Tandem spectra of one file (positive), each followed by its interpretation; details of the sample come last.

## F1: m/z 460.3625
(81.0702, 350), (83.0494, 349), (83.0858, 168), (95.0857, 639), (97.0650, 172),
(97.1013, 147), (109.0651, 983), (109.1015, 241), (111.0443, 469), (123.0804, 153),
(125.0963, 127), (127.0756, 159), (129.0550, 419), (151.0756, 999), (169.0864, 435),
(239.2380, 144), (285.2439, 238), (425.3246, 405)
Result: Tentative formulas, best first: C25H50NO6+ 0.41. Losses from the precursor: H2O + NH3 to 425.3246. Small ions: 129.0550 C6H9O3+, 127.0756 C7H11O2+, 111.0443 C6H7O2+, 109.1015 C8H13+, 109.0651 C7H9O+, 97.1013 C7H13+, 97.0650 C6H9O+, 95.0857 C7H11+, 83.0858 C6H11+, 83.0494 C5H7O+, 81.0702 C6H9+. RT 7.5 min.

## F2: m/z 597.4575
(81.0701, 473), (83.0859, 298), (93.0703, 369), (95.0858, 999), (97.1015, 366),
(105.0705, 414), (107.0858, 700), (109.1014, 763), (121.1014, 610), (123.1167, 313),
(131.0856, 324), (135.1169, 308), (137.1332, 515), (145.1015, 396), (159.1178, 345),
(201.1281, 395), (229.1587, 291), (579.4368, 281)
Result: Tentative formulas, best first: C31H65O10+ 0.68. The first would be C31H64O10 as [M+H]+. Under C31H65O10+: assigned ions: 229.1587 C16H21O+, 201.1281 C14H17O+, 159.1178 C12H15+, 137.1332 C10H17+, 135.1169 C10H15+, 131.0856 C10H11+, 123.1167 C9H15+, 109.1014 C8H13+, 107.0858 C8H11+, 105.0705 C8H9+, 97.1015 C7H13+, 95.0858 C7H11+, 93.0703 C7H9+, 83.0859 C6H11+, 81.0701 C6H9+. RT 7.6 min.

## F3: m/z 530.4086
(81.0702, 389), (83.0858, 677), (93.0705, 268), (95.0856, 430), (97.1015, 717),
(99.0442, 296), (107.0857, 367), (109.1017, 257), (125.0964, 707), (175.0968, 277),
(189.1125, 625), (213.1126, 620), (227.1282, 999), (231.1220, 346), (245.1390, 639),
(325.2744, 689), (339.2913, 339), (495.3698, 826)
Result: Losses from the precursor: H2O + NH3 to 495.3698. Small ions: 109.1017 C8H13+, 107.0857 C8H11+, 99.0442 C5H7O2+, 97.1015 C7H13+, 95.0856 C7H11+, 93.0705 C7H9+, 83.0858 C6H11+, 81.0702 C6H9+. RT 7.7 min.

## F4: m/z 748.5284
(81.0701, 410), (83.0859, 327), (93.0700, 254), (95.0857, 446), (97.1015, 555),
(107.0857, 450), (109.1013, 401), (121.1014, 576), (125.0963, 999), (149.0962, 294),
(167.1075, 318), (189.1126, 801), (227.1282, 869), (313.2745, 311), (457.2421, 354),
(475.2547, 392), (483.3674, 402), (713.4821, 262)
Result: Small ions: 167.1075 C10H15O2+, 109.1013 C8H13+, 107.0857 C8H11+, 97.1015 C7H13+, 95.0857 C7H11+, 93.0700 C7H9+, 83.0859 C6H11+, 81.0701 C6H9+. RT 7.7 min.

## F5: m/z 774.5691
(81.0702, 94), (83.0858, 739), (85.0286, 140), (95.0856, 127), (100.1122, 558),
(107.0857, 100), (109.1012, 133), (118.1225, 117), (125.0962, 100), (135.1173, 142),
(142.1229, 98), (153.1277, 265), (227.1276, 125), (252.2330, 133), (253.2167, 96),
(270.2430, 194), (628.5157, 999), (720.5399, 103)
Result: [M+H]+ of C42H79NO11; a weak lead is Rhizoleucinoside, CCCCCCCC(CC(=O)NC(CO)CC(C)C)OC(=O)CC(CCCCCCC)OC(=O)CC(CCCCCCC)OC1OC(C)C(O)C(O)C1O or something close to it. RT 7.7 min.
Ranked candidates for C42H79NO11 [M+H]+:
  Rhizoleucinoside, CCCCCCCC(CC(=O)NC(CO)CC(C)C)OC(=O)CC(CCCCCCC)OC(=O)CC(CCCCCCC)OC1OC(C)C(O)C(O)C1O 0.69
  not listed 0.31
Fragment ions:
  m/z 81.0702 C6H9+
  m/z 83.0858 C6H11+
  m/z 85.0286 C4H5O2+
  m/z 95.0856 C7H11+
  m/z 100.1122 C6H14N+
  m/z 107.0857 C8H11+
  m/z 109.1012 C8H13+
  m/z 118.1225 C6H16NO+
  m/z 135.1173 C10H15+
  m/z 142.1229 C8H16NO+
  m/z 153.1277 C10H17O+
  m/z 227.1276 C12H19O4+
  m/z 252.2330 C16H30NO+
  m/z 253.2167 C16H29O2+
  m/z 270.2430 C16H32NO2+
  m/z 628.5157 C36H70NO7+
  m/z 720.5399 C42H74NO8+ loss of 3 H2O

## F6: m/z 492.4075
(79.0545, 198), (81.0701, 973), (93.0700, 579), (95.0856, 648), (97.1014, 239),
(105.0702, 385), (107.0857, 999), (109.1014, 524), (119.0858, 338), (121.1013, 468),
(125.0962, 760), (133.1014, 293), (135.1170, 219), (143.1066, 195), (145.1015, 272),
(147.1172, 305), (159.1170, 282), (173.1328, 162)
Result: Likely formula C30H50O4 ([M+NH4]+, ion C30H54NO4+). Class: Prenol lipids. RT 8.0 min.
Ranked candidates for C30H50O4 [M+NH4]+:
  eichlerianic acid, C=C(C)C1CCC2(C)C(CCC3C(C4(C)CCC(C(C)(C)O)O4)CCC32C)C1(C)CCC(=O)O 0.34
  CC(C)=CCCC(C)=CCCC(C)=CCCC=C(C)CC=CC1(C)CCC(C(C)(C)OO)OO1 0.05
  C=C(C)C(=O)CCC(C)(O)C1CCC2(C)C1C(O)CC1C3(C)CCC(O)C(C)(C)C3CCC12C 0.05
  not listed 0.56
Fragment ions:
  m/z 79.0545 C6H7+
  m/z 81.0701 C6H9+
  m/z 93.0700 C7H9+
  m/z 95.0856 C7H11+
  m/z 97.1014 C7H13+
  m/z 105.0702 C8H9+
  m/z 107.0857 C8H11+
  m/z 109.1014 C8H13+
  m/z 119.0858 C9H11+
  m/z 135.1170 C10H15+
  m/z 143.1066 C8H15O2+
  m/z 159.1170 C12H15+
  m/z 173.1328 C13H17+

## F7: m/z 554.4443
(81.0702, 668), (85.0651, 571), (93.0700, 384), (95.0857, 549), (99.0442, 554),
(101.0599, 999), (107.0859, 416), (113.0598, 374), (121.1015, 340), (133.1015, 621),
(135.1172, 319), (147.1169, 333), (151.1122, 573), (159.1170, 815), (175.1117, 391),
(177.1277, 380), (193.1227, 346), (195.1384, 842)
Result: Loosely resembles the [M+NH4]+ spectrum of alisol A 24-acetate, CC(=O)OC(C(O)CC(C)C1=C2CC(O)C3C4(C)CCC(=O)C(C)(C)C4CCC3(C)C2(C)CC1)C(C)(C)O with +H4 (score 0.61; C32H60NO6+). Tentative formulas, best first: C32H60NO6+ 0.51. The first would be C32H56O6 as [M+NH4]+. Under C32H60NO6+: assigned ions: 195.1384 C12H19O2+, 193.1227 C12H17O2+, 177.1277 C12H17O+, 175.1117 C12H15O+, 159.1170 C12H15+, 151.1122 C10H15O+, 135.1172 C10H15+, 113.0598 C6H9O2+, 107.0859 C8H11+, 101.0599 C5H9O2+, 99.0442 C5H7O2+, 95.0857 C7H11+, 93.0700 C7H9+, 85.0651 C5H9O+, 81.0702 C6H9+. RT 8.0 min.

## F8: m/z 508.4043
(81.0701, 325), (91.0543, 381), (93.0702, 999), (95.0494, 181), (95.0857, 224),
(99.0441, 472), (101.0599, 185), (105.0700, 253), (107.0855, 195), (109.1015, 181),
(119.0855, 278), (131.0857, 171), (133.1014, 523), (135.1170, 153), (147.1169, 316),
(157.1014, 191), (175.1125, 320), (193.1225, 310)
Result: Tentative formulas, best first: C27H58NO5S+ 0.43. Small ions: 157.1014 C12H13+, 135.1170 C10H15+, 131.0857 C10H11+, 119.0855 C9H11+, 109.1015 C8H13+, 107.0855 C8H11+, 105.0700 C8H9+, 101.0599 C5H9O2+, 99.0441 C5H7O2+, 95.0857 C7H11+, 95.0494 C6H7O+, 93.0702 C7H9+, 91.0543 C7H7+, 81.0701 C6H9+. Often a marker: 91.0543 (benzyl or tropylium); isomers are possible. RT 8.0 min.

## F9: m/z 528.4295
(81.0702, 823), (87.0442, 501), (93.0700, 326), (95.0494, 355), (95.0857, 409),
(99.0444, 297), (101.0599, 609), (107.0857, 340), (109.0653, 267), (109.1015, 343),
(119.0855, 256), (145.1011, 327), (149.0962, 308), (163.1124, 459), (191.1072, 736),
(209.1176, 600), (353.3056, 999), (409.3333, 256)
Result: Ion formula probably C30H58NO6+. RT 8.1 min.
Fragment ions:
  m/z 81.0702 C6H9+
  m/z 87.0442 C4H7O2+
  m/z 93.0700 C7H9+
  m/z 95.0494 C6H7O+
  m/z 95.0857 C7H11+
  m/z 99.0444 C5H7O2+
  m/z 101.0599 C5H9O2+
  m/z 107.0857 C8H11+
  m/z 109.0653 C7H9O+
  m/z 109.1015 C8H13+
  m/z 119.0855 C9H11+
  m/z 163.1124 C11H15O+
  m/z 191.1072 C12H15O2+
  m/z 209.1176 C12H17O3+
  m/z 353.3056 C22H41O3+
  m/z 409.3333 C25H45O4+

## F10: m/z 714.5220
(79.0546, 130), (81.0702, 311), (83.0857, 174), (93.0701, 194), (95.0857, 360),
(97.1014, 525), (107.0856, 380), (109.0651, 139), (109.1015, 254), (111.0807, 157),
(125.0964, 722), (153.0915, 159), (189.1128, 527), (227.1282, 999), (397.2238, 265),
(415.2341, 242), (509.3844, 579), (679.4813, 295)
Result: Tentative formulas, best first: C36H78NO8P2+ 0.09. Small ions: 153.0915 C9H13O2+, 111.0807 C7H11O+, 109.1015 C8H13+, 109.0651 C7H9O+, 107.0856 C8H11+, 97.1014 C7H13+, 95.0857 C7H11+, 93.0701 C7H9+, 83.0857 C6H11+, 81.0702 C6H9+, 79.0546 C6H7+. RT 8.1 min.

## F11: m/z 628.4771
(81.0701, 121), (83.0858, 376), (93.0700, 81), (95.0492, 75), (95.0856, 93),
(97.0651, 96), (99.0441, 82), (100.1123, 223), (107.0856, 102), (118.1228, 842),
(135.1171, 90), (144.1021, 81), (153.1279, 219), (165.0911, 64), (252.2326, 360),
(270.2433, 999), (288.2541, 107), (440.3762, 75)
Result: Ion formula probably C35H66NO8+. RT 8.2 min.
Fragment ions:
  m/z 81.0701 C6H9+
  m/z 83.0858 C6H11+
  m/z 93.0700 C7H9+
  m/z 95.0492 C6H7O+
  m/z 95.0856 C7H11+
  m/z 97.0651 C6H9O+
  m/z 99.0441 C5H7O2+
  m/z 107.0856 C8H11+
  m/z 135.1171 C10H15+
  m/z 153.1279 C10H17O+
  m/z 165.0911 C10H13O2+
  m/z 252.2326 C16H30NO+
  m/z 270.2433 C16H32NO2+
  m/z 288.2541 C16H34NO3+

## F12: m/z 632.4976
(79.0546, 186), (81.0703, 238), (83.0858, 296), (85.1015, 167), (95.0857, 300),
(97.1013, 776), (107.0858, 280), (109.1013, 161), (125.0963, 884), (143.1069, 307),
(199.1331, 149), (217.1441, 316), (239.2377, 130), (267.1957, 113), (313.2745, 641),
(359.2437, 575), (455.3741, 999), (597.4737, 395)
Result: Small ions: 143.1069 C8H15O2+, 109.1013 C8H13+, 107.0858 C8H11+, 97.1013 C7H13+, 95.0857 C7H11+, 85.1015 C6H13+, 83.0858 C6H11+, 81.0703 C6H9+, 79.0546 C6H7+. RT 8.2 min.

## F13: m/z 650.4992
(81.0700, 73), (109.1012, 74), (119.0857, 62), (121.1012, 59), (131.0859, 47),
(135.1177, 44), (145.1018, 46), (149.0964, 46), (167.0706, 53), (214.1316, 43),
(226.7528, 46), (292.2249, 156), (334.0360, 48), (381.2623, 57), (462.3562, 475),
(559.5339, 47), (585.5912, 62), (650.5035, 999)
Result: Tentative formulas, best first: C38H68NO7+ 0.48. Small ions: 135.1177 C10H15+, 131.0859 C10H11+, 119.0857 C9H11+, 109.1012 C8H13+, 81.0700 C6H9+. RT 8.3 min.

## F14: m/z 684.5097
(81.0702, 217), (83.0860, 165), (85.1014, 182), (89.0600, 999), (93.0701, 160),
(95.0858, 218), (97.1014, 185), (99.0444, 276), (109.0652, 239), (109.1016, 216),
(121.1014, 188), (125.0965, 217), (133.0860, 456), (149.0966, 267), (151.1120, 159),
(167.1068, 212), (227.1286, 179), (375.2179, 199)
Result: Small ions: 151.1120 C10H15O+, 109.1016 C8H13+, 109.0652 C7H9O+, 99.0444 C5H7O2+, 97.1014 C7H13+, 95.0858 C7H11+, 93.0701 C7H9+, 89.0600 C4H9O2+, 85.1014 C6H13+, 83.0860 C6H11+, 81.0702 C6H9+. Often a marker: 89.0600 (polyethylene glycol unit); isomers are possible. RT 8.3 min.

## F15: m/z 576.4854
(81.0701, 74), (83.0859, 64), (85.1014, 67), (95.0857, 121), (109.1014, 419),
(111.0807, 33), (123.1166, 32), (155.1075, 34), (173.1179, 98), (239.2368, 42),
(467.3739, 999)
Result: Tentative formulas, best first: C32H66NO7+ 0.45. Small ions: 173.1179 C9H17O3+, 109.1014 C8H13+, 95.0857 C7H11+, 85.1014 C6H13+, 83.0859 C6H11+, 81.0701 C6H9+. RT 8.7 min.

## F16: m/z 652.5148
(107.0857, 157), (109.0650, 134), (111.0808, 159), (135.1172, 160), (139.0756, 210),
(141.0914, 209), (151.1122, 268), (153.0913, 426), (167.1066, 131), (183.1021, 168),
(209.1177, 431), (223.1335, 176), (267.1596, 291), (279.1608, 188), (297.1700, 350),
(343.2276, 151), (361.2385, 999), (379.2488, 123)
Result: Likely formula C38H66O7 ([M+NH4]+, ion C38H70NO7+). RT 8.8 min.
Fragment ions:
  m/z 107.0857 C8H11+
  m/z 109.0650 C7H9O+
  m/z 111.0808 C7H11O+
  m/z 135.1172 C10H15+
  m/z 139.0756 C8H11O2+
  m/z 141.0914 C8H13O2+
  m/z 151.1122 C10H15O+
  m/z 153.0913 C9H13O2+
  m/z 167.1066 C10H15O2+
  m/z 183.1021 C10H15O3+
  m/z 209.1177 C12H17O3+
  m/z 223.1335 C13H19O3+
  m/z 267.1596 C15H23O4+
  m/z 279.1608 C16H23O4+
  m/z 297.1700 C16H25O5+
  m/z 343.2276 C22H31O3+
  m/z 379.2488 C22H35O5+

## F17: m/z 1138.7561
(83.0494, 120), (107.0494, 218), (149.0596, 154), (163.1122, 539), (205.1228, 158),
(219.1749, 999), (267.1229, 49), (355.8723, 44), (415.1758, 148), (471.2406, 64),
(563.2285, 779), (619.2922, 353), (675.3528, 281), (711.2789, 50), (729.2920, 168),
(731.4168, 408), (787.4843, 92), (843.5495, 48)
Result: Ion formula probably C69H104NO12+. RT 8.8 min.
Ranked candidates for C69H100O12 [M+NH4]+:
  CC(C)(C)c1cc(CCC(=O)OC(OC(=O)CCc2cc(C(C)(C)C)c(O)c(C(C)(C)C)c2)(OC(=O)CCc2cc(C(C)(C)C)c(O)c(C(C)(C)C)c2)OC(=O)CCc2cc(C(C)(C)C)c(O)c(C(C)(C)C)c2)cc(C(C)(C)C)c1O 0.11
  CC(C)(C)c1cc(CCC(=O)OCC(COC(=O)CCc2cc(C(C)(C)C)c(O)c(C(C)(C)C)c2)(COC(=O)CCc2cc(C(C)(C)C)c(O)c(C(C)(C)C)c2)COC(=O)CCc2cc(C(C)(C)C)c(O)c(C(C)(C)C)c2)ccc1O 0.09
  not listed 0.80
Fragment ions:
  m/z 83.0494 C5H7O+
  m/z 107.0494 C7H7O+
  m/z 149.0596 C9H9O2+
  m/z 163.1122 C11H15O+
  m/z 205.1228 C13H17O2+
  m/z 219.1749 C15H23O+
  m/z 267.1229 C14H19O5+
  m/z 415.1758 C23H27O7+
  m/z 675.3528 C40H51O9+
  m/z 729.2920 C41H45O12+
  m/z 731.4168 C44H59O9+

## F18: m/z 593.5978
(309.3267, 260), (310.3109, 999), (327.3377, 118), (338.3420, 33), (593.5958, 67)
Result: Likely CCCCCCCCCCCCCCCCCC(=O)NCCNC(=O)CCCCCCCCCCCCCCCCC or a close isomer (C38H76N2O2, [M+H]+). RT 8.9 min.
Ranked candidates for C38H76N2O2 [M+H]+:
  CCCCCCCCCCCCCCCCCC(=O)NCCNC(=O)CCCCCCCCCCCCCCCCC 0.74
  not listed 0.26
Fragment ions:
  m/z 309.3267 C20H41N2+
  m/z 310.3109 C20H40NO+
  m/z 327.3377 C20H43N2O+
  m/z 593.5958 C38H77N2O2+ (precursor)

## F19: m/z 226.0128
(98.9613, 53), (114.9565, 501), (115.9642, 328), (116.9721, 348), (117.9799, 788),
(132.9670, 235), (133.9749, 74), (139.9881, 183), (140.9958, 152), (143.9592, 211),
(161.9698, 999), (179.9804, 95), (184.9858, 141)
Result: Likely inorganic or metal-containing ion. RT 8.9 min.

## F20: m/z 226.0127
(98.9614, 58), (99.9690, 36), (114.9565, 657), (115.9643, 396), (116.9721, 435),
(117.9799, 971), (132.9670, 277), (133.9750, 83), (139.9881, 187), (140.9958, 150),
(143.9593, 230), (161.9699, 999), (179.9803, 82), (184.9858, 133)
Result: Likely inorganic or metal-containing ion. RT 9.3 min.

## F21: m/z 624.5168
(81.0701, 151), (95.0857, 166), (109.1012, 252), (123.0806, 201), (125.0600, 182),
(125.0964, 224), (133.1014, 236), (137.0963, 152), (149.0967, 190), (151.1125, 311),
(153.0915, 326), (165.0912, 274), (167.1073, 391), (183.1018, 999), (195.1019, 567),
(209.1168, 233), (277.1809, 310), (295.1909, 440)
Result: Ion formula probably C37H70NO6+. RT 9.3 min.
Fragment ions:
  m/z 81.0701 C6H9+
  m/z 95.0857 C7H11+
  m/z 109.1012 C8H13+
  m/z 125.0600 C7H9O2+
  m/z 137.0963 C9H13O+
  m/z 151.1125 C10H15O+
  m/z 153.0915 C9H13O2+
  m/z 165.0912 C10H13O2+
  m/z 167.1073 C10H15O2+
  m/z 183.1018 C10H15O3+
  m/z 195.1019 C11H15O3+
  m/z 209.1168 C12H17O3+
  m/z 277.1809 C17H25O3+
  m/z 295.1909 C17H27O4+

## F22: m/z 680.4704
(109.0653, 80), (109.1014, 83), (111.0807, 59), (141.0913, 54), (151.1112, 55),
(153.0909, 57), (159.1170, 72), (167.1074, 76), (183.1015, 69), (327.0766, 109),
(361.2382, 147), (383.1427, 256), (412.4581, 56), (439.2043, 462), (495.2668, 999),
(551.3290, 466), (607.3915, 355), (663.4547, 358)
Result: Small ions: 167.1074 C10H15O2+, 159.1170 C12H15+, 141.0913 C8H13O2+, 111.0807 C7H11O+, 109.1014 C8H13+, 109.0653 C7H9O+. RT 9.3 min.

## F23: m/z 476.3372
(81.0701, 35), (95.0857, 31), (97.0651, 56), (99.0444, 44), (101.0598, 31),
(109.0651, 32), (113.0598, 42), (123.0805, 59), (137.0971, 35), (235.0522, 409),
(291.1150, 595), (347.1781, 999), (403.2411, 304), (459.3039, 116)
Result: Small ions: 97.0651 C6H9O+. RT 9.5 min.

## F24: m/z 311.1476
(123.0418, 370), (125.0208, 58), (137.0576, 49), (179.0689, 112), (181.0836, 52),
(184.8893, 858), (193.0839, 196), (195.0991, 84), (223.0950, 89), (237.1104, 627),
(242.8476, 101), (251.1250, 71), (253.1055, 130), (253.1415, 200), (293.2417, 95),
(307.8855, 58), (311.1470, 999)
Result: Likely formula C14H24O6 ([M+Na]+, ion C14H24NaO6+). RT 9.7 min.
Fragment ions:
  m/z 123.0418 C5H8NaO2+
  m/z 125.0208 C4H6NaO3+
  m/z 137.0576 C6H10NaO2+
  m/z 179.0689 C8H12NaO3+
  m/z 181.0836 C8H14NaO3+
  m/z 193.0839 C9H14NaO3+
  m/z 195.0991 C9H16NaO3+
  m/z 223.0950 C10H16NaO4+ loss of C4H8O2
  m/z 237.1104 C11H18NaO4+ loss of C3H6O2
  m/z 251.1250 C12H20NaO4+ loss of C2H4O2
  m/z 253.1055 C11H18NaO5+ loss of C3H6O
  m/z 253.1415 C12H22NaO4+ loss of C2H2O2
  m/z 311.1470 C14H24NaO6+ (precursor)

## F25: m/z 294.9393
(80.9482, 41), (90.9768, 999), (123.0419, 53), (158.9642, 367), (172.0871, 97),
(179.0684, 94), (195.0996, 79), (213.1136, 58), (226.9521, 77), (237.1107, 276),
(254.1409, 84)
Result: Likely salt cluster ion: C4O4F6Na3+. RT 9.7 min.

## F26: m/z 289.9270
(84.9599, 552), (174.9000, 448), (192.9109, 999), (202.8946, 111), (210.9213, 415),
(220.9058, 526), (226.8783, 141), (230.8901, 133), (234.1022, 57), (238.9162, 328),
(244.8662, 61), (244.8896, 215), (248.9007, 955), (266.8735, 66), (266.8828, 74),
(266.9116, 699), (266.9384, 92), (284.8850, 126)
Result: Likely inorganic or metal-containing ion. RT 9.9 min.

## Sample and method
MS platform: Q Exactive
Sample: run type: blank
Project: Homechem LCMS data
